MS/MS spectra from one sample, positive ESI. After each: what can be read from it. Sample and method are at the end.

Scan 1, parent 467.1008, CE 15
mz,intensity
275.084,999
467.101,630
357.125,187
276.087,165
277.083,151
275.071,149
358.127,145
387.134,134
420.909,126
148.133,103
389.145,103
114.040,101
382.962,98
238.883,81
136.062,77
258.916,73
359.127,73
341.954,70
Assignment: Precursor loses HPO3 to 387.134. Observed at 384 s.

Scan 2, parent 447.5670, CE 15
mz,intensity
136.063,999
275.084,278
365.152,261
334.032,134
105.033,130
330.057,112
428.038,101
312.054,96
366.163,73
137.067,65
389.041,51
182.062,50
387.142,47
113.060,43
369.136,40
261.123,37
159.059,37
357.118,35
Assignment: Reads as multiply charged ion. This ion alone may not settle the call. Observed at 385 s.

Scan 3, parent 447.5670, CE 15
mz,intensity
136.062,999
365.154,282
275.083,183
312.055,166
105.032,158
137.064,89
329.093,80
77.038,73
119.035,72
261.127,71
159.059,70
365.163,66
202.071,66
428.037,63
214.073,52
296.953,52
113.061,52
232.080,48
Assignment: Reads as multiply charged ion. This ion alone may not settle the call. Observed at 385 s.

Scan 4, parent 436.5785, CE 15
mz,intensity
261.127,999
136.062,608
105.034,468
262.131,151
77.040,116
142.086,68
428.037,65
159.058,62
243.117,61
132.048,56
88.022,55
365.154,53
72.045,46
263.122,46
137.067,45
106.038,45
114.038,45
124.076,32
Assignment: Reads as multiply charged ion. This ion alone may not settle the call. Observed at 389 s.

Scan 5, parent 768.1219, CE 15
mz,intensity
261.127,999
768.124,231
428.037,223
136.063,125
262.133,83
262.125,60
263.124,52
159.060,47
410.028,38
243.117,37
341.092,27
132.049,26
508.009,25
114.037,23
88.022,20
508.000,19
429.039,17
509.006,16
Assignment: Ion C21H37N7O16P3S+, likely [M+H]+ of C21H36N7O16P3S; structure open. Observed at 390 s.
Annotated peaks: m/z 159.060 C6H11N2OS+; m/z 768.124 C21H37N7O16P3S+ (precursor)
Ranked candidates for C21H36N7O16P3S [M+H]+: Coenzyme a, CC(C)(COP(=O)(O)OP(=O)(O)OCC1OC(n2cnc3c(N)ncnc32)C(O)C1OP(=O)(O)O)C(O)C(=O)NCCC(=O)NCCS (0.30); none of these (0.70)

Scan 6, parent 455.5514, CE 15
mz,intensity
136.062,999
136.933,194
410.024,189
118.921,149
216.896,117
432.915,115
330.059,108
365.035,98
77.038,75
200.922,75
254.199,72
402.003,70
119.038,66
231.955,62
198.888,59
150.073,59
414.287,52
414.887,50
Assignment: Reads as multiply charged ion. This ion alone may not settle the call. Observed at 392 s.

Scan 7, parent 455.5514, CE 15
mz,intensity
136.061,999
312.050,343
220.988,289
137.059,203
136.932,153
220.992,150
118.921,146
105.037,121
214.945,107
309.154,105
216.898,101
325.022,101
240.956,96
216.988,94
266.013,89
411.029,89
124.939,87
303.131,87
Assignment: Reads as multiply charged ion. This ion alone may not settle the call. Observed at 393 s.

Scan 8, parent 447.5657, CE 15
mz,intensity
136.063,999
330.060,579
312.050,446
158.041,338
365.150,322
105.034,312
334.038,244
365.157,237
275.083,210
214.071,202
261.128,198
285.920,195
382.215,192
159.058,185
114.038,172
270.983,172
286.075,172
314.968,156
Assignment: Reads as multiply charged ion. This ion alone may not settle the call. Observed at 396 s.

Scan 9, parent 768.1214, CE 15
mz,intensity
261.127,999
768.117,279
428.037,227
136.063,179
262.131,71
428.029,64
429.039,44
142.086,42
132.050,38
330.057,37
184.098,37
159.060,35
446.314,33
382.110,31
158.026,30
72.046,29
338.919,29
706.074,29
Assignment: Ion C21H37N7O16P3S+, likely [M+H]+ of C21H36N7O16P3S; structure open. Observed at 401 s.
Ranked candidates for C21H36N7O16P3S [M+H]+: Coenzyme a, CC(C)(COP(=O)(O)OP(=O)(O)OCC1OC(n2cnc3c(N)ncnc32)C(O)C1OP(=O)(O)O)C(O)C(=O)NCCC(=O)NCCS (0.30); none of these (0.70)

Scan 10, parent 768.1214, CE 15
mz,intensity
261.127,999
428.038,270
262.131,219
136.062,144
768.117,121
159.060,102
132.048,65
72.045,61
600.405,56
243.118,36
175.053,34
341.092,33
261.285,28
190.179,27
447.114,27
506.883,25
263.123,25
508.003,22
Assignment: Ion C21H37N7O16P3S+, likely [M+H]+ of C21H36N7O16P3S; structure open. Class: Purine nucleotides. Observed at 402 s.
Annotated peaks: m/z 72.045 C3H6NO+; m/z 132.048 C5H10NOS+; m/z 768.117 C21H37N7O16P3S+ (precursor)
Ranked candidates for C21H36N7O16P3S [M+H]+: Coenzyme a, CC(C)(COP(=O)(O)OP(=O)(O)OCC1OC(n2cnc3c(N)ncnc32)C(O)C1OP(=O)(O)O)C(O)C(=O)NCCC(=O)NCCS (0.30); none of these (0.70)

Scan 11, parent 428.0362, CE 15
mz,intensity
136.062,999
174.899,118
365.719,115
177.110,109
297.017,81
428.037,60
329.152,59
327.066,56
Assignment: Tentatively Adenosine 3',5'-diphosphate, Nc1ncnc2c1ncn2C1OC(COP(=O)(O)O)C(OP(=O)(O)O)C1O or a related isomer (C10H15N5O10P2, [M+H]+). Observed at 402 s.
Ranked candidates for C10H15N5O10P2 [M+H]+: adenosine-2'-5'-diphosphate, Nc1ncnc2c1ncn2C1OC(COP(=O)(O)O)C(O)C1OP(=O)(O)O (0.11); Adenosine 3',5'-diphosphate, Nc1ncnc2c1ncn2C1OC(COP(=O)(O)O)C(OP(=O)(O)O)C1O (0.04); Adenosine 5'-diphosphate, Nc1ncnc2c1ncn2C1OC(COP(=O)(O)OP(=O)(O)O)C(O)C1O (0.04); none of these (0.81)

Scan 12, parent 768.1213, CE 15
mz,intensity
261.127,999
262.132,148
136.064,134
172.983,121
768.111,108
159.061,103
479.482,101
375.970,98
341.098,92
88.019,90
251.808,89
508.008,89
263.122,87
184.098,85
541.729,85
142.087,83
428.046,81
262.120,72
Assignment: [M+H]+ of C21H36N7O16P3S, probably Coenzyme a, CC(C)(COP(=O)(O)OP(=O)(O)OCC1OC(n2cnc3c(N)ncnc32)C(O)C1OP(=O)(O)O)C(O)C(=O)NCCC(=O)NCCS. Class: Purine nucleotides. Observed at 411 s.
Annotated peaks: m/z 142.087 C7H12NO2+; m/z 768.111 C21H37N7O16P3S+ (precursor)
Ranked candidates for C21H36N7O16P3S [M+H]+: Coenzyme a, CC(C)(COP(=O)(O)OP(=O)(O)OCC1OC(n2cnc3c(N)ncnc32)C(O)C1OP(=O)(O)O)C(O)C(=O)NCCC(=O)NCCS (0.77); CC(C)(COP(=O)(O)OP(=O)(O)OCC1OC(n2cnc3c(N)ncnc32)C(OP(=O)(O)O)C1O)C(O)C(=O)NCCC(=O)NCCS (0.08); CC(C)(COP(=O)(OCC1OC(n2cnc3c(N)ncnc32)C(O)C1OP(=O)(O)O)OP(=O)(O)O)C(O)C(=O)NCCC(=O)NCCS (0.07); CC(C)(CC(O)C(=O)NCCC(=O)NCCS)OP(=O)(O)OP(=O)(O)OCC1OC(n2cnc3c(N)ncnc32)C(O)C1OP(=O)(O)O (0.06); none of these (0.02)

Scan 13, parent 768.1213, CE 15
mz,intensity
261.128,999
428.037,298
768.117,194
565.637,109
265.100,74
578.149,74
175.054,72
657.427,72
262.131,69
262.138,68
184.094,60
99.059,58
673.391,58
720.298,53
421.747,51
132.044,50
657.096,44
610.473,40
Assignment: Tentatively Coenzyme a, CC(C)(COP(=O)(O)OP(=O)(O)OCC1OC(n2cnc3c(N)ncnc32)C(O)C1OP(=O)(O)O)C(O)C(=O)NCCC(=O)NCCS (C21H36N7O16P3S, [M+H]+). Class: Purine nucleotides. Observed at 412 s.
Ranked candidates for C21H36N7O16P3S [M+H]+: Coenzyme a, CC(C)(COP(=O)(O)OP(=O)(O)OCC1OC(n2cnc3c(N)ncnc32)C(O)C1OP(=O)(O)O)C(O)C(=O)NCCC(=O)NCCS (0.54); CC(C)(COP(=O)(O)OP(=O)(O)OCC1OC(n2cnc3c(N)ncnc32)C(OP(=O)(O)O)C1O)C(O)C(=O)NCCC(=O)NCCS (0.31); CC(C)(CC(O)C(=O)NCCC(=O)NCCS)OP(=O)(O)OP(=O)(O)OCC1OC(n2cnc3c(N)ncnc32)C(O)C1OP(=O)(O)O (0.07); none of these (0.08)

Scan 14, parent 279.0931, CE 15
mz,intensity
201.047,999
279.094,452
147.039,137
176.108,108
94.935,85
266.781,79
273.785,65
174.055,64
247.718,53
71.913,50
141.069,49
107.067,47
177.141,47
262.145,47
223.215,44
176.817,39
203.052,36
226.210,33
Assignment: Tentatively Triphenylphosphine oxide, O=P(c1ccccc1)(c1ccccc1)c1ccccc1 (C18H15OP, [M+H]+). Observed at 417 s.
Annotated peaks: m/z 201.047 C12H10OP+ (C6H6 lost); m/z 279.094 C18H16OP+ (precursor)
Ranked candidates for C18H15OP [M+H]+: Triphenylphosphine oxide, O=P(c1ccccc1)(c1ccccc1)c1ccccc1 (0.61); 4-diphenylphosphanylphenol, Oc1ccc(P(c2ccccc2)c2ccccc2)cc1 (0.04); none of these (0.35)

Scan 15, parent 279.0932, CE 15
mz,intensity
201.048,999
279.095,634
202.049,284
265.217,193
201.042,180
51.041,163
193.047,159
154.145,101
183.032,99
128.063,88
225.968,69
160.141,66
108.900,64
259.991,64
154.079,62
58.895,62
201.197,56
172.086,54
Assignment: The ion is C18H16OP+. A better scan would help confirm this. Observed at 429 s.

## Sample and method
Instrument: Waters SYNAPT G2-S
